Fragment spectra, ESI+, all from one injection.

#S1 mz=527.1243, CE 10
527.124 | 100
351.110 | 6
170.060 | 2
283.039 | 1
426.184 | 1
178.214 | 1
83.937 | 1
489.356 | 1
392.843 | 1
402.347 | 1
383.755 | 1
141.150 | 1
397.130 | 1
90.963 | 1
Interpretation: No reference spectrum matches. Tentative formulas, best first: C32H19N2O6+, score 0.10.

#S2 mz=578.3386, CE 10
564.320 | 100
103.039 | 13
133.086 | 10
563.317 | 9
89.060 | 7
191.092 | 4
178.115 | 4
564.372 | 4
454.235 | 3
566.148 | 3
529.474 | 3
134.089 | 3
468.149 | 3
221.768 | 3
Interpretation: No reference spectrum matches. No confident formula. Small ions: 133.086 C6H13O3+, 103.039 C4H7O3+, 89.060 C4H9O2+.

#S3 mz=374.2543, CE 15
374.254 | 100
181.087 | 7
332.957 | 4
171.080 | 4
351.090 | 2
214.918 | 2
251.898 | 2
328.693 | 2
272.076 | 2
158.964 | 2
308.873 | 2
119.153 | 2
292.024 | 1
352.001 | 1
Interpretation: The ion is C19H36NO6+. A better scan would help confirm this.

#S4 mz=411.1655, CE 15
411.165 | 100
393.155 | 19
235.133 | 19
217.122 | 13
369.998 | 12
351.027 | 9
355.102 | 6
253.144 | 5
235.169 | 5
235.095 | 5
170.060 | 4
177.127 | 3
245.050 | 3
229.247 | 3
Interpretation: Fragments: 393.155 C20H25O8+, 355.102 C16H19O9+, 235.133 C14H19O3+, 217.122 C14H17O2+. Ion formula probably C20H27O9+. Likely class: Organooxygen compounds. Estimated probability 0.89.

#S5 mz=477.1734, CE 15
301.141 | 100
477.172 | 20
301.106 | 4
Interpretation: Ion formula probably C22H30NaO10+. Estimated probability 0.83.

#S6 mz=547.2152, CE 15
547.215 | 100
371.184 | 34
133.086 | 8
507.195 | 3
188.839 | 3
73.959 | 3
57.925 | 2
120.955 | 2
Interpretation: Peaks explained: 371.184 C20H28NaO5+, 133.086 C6H13O3+. Ion formula probably C26H36NaO11+. Estimated probability 0.89.

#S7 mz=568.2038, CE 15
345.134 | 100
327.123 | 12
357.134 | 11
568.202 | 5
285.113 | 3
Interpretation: Assigned ions: 345.134 C19H21O6+, 327.123 C19H19O5+. Likely formula C26H30O13 ([M+NH4]+, ion C26H34NO13+). Estimated probability 0.70.

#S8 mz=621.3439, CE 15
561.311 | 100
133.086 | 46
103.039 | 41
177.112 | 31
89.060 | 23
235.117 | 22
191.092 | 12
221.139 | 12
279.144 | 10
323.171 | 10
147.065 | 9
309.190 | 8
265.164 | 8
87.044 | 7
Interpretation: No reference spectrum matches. No confident formula. Small ions: 147.065 C6H11O4+, 133.086 C6H13O3+, 103.039 C4H7O3+, 89.060 C4H9O2+, 87.044 C4H7O2+.

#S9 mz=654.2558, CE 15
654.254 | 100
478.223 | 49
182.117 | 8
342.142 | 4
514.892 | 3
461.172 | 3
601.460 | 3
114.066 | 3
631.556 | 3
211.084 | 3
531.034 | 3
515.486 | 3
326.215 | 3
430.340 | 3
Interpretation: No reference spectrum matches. No confident formula. Mass differences fit C6H8O6 to 478.223. Small ions: 114.066 C4H8N3O+.

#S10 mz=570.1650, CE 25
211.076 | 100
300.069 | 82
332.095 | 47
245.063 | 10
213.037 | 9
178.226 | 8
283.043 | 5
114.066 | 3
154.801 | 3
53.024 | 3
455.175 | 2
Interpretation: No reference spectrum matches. Tentative formulas, best first: C19H33NNaO17+, score 0.46; C25H32NO12S+, score 0.15.

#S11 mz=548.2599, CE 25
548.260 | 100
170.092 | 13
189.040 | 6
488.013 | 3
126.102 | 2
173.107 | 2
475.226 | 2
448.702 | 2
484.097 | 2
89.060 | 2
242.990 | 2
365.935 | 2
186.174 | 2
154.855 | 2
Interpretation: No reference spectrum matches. No confident formula. Small ions: 173.107 C11H13N2+, 170.092 C7H12N3O2+, 89.060 C4H9O2+.

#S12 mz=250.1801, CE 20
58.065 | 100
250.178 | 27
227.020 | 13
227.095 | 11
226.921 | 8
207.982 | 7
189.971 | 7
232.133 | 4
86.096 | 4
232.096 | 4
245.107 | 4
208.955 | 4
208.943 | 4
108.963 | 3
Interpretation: Peaks explained: 86.096 C5H12N+, 58.065 C3H8N+. Likely formula C15H23NO2 ([M+H]+, ion C15H24NO2+). Estimated probability 0.82.
Chance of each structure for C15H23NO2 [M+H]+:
  N,O-Desmethyltramadol, CN(C)CC1CCCCC1(O)c1cccc(O)c1 (0.44)
  COc1cccc(C2(O)CCCC2CN(C)C)c1 (0.03)
  none of these (0.53)

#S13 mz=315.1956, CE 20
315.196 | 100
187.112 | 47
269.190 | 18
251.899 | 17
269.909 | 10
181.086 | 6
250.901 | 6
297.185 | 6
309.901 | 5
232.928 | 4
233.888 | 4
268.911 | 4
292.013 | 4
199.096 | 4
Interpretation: Tentatively CC(C)c1ccc2c(c1)C(=O)CC1C(C)(C(=O)O)CCCC21C or a related isomer (C20H26O3, [M+H]+). Estimated probability 0.68.
Chance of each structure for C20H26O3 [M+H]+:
  CC(C)c1ccc2c(c1)C(=O)CC1C(C)(C(=O)O)CCCC21C (0.46)
  CC(C)c1ccc2c(c1)C(=O)CC1C(C)(OC=O)CCCC21C (0.05)
  12-Oxograndiflorenic acid, C=C1CC23CCC4C(C)(C(=O)O)CCCC4(C)C2=CC(=O)C1C3 (0.03)
  CC(C)c1ccc2c(c1)C(=O)CC1(C)C(C(=O)O)CCCC21C (0.03)
  C=CCOc1ccc2c(c1)C1(C)CCCC(C)(C(=O)O)C1CC2 (0.03)
  none of these (0.40)

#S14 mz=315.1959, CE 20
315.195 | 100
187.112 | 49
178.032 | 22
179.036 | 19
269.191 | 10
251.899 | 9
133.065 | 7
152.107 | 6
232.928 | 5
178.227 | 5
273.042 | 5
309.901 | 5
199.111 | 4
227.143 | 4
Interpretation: Fragments: 269.191 C19H25O+, 187.112 C13H15O+. Tentatively CC(C)c1ccc2c(c1)C(=O)CC1C(C)(C(=O)O)CCCC21C or a related isomer (C20H26O3, [M+H]+). Estimated probability 0.57.
Chance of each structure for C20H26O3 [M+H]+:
  CC(C)c1ccc2c(c1)C(=O)CC1C(C)(C(=O)O)CCCC21C (0.43)
  CC(C)c1ccc2c(c1)C(=O)CC1C(C)(OC=O)CCCC21C (0.08)
  Taxodione, CC(C)C1=CC2=CC(=O)C3C(C)(C)CCCC3(C)C2=C(O)C1=O (0.03)
  none of these (0.46)

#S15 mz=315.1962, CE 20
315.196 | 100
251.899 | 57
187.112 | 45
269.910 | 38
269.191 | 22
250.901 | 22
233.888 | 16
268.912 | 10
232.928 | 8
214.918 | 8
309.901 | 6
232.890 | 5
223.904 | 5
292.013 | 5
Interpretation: Peaks explained: 269.191 C19H25O+, 187.112 C13H15O+. The ion is C20H27O3+.

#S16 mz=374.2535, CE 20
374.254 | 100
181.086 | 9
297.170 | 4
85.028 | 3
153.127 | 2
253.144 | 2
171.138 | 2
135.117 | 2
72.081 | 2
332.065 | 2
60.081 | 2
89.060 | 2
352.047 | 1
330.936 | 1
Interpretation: Likely formula C19H35NO6 ([M+H]+, ion C19H36NO6+). Likely class: Fatty Acyls. A better scan would help confirm this. Estimated probability 0.87.

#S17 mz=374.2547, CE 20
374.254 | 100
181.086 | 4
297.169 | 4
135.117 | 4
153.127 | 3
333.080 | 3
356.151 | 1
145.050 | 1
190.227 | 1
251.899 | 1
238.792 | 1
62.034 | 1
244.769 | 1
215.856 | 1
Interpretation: Likely formula C19H35NO6 ([M+H]+, ion C19H36NO6+). Likely class: Fatty Acyls. A better scan would help confirm this. Estimated probability 0.87.

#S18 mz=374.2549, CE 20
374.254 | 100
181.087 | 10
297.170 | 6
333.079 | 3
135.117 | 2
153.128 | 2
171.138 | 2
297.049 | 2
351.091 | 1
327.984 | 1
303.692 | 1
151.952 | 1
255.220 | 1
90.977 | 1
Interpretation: Likely formula C19H35NO6 ([M+H]+, ion C19H36NO6+). Likely class: Fatty Acyls. A better scan would help confirm this. Estimated probability 0.87.

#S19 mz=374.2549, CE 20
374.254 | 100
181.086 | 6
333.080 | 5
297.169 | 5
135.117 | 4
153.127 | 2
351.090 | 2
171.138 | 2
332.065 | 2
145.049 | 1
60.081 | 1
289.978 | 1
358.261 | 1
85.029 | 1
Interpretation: Likely formula C19H35NO6 ([M+H]+, ion C19H36NO6+). A better scan would help confirm this. Estimated probability 0.87.

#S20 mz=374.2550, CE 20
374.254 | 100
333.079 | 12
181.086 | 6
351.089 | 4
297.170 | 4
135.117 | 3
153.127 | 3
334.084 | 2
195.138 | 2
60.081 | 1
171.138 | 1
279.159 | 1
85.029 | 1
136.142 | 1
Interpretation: Likely formula C19H35NO6 ([M+H]+, ion C19H36NO6+). Likely class: Fatty Acyls. A better scan would help confirm this. Estimated probability 0.87.

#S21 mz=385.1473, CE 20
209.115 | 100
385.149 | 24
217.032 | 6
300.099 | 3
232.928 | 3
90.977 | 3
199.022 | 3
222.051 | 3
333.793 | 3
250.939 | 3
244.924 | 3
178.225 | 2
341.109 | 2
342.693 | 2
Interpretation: Likely formula C16H26O9 ([M+Na]+, ion C16H26NaO9+). A better scan would help confirm this. Estimated probability 0.73.

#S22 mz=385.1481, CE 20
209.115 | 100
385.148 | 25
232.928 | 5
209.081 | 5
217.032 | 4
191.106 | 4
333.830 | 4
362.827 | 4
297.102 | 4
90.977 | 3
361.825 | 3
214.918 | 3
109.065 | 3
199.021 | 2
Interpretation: Likely formula C16H26O9 ([M+Na]+, ion C16H26NaO9+). A better scan would help confirm this. Estimated probability 0.71.

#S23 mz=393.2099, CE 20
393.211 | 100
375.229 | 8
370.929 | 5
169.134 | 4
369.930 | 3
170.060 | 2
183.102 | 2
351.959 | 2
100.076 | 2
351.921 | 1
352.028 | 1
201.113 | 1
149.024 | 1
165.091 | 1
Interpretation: Ion formula probably C16H34NaO9+. This ion alone may not settle the call.

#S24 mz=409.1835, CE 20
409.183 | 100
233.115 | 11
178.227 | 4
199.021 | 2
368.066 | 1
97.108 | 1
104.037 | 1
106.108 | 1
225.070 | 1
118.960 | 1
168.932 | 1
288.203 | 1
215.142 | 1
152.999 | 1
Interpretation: Ion formula probably C16H34KO9+. This ion alone may not settle the call.

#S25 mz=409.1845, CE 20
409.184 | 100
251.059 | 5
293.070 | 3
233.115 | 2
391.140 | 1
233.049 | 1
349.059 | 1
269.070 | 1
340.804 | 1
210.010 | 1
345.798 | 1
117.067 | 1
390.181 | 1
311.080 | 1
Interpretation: Ion formula probably C19H30NaO8+. May be an in-source fragment.

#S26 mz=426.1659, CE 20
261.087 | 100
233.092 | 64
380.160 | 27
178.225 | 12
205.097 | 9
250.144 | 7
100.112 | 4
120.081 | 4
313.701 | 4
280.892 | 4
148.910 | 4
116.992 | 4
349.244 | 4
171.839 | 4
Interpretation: Peaks explained: 380.160 C21H22N3O4+, 261.087 C13H13N2O4+, 233.092 C12H13N2O3+, 205.097 C11H13N2O2+. Ion formula probably C22H24N3O6+. Likely class: Carboxylic acids and derivatives. Estimated probability 0.77.

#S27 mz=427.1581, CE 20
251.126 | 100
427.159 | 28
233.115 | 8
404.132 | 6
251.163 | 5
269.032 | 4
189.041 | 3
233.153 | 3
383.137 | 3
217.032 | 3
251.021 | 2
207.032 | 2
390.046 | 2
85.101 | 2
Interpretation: Fragments: 251.163 C13H24NaO3+, 251.126 C12H20NaO4+, 233.115 C12H18NaO3+. Likely formula C18H28O10 ([M+Na]+, ion C18H28NaO10+). Estimated probability 0.79.

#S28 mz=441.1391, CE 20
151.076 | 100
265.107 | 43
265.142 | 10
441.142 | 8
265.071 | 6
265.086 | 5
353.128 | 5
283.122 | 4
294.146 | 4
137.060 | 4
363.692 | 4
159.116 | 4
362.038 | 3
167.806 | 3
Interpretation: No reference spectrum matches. Tentative formulas, best first: C17H27N2NaO8P+, score 0.13. Mass differences fit C6H8O6 to 265.107. Small ions: 151.076 C9H11O2+.

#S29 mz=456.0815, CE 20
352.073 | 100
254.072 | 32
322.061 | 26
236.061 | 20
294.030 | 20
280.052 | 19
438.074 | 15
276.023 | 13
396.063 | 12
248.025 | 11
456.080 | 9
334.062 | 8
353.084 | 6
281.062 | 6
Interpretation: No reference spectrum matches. Tentative formulas, best first: C19H23ClN3O4S2+, score 0.29. Mass differences fit C6H10O5 to 294.030.

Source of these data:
Species named by the depositors: Homo sapiens
Project: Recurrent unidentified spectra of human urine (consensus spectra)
